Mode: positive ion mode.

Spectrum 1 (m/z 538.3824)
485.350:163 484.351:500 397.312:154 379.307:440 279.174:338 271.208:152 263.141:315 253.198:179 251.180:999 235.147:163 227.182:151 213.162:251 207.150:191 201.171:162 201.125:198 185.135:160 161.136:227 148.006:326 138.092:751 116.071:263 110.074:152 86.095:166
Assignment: Losses from the precursor: 3 H2O to 484.351. Low-mass fragments fit 116.071 C5H10NO2+, 86.095 C5H12N+. No formula scored well. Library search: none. Retention time: 5.1 min.

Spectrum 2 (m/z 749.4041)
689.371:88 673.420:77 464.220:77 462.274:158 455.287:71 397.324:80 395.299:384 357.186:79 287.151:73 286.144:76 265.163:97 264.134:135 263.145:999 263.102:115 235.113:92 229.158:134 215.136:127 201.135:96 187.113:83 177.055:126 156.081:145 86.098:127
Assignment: Low-mass fragments fit 86.098 C5H12N+. No formula scored well. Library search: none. Retention time: 5.2 min.

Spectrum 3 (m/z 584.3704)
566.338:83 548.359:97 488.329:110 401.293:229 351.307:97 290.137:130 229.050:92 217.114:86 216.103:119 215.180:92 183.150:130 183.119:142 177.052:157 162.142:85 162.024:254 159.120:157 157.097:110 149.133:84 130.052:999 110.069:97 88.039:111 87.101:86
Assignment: Low-mass fragments fit 149.133 C11H17+, 88.039 C3H6NO2+. No formula scored well. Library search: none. Retention time: 5.3 min.

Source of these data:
Source: Mus musculus
Mass spectrometer: maXis
Extract: methanol-water (7:3)
Health: healthy
Background: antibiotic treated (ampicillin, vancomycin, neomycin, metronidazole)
Method: C18 reverse phase, ESI positive, maXis Impact HD
Treatment: vehicle gavage
Material: ileum
Project: Antibiotic Mice All Tissue
Accession: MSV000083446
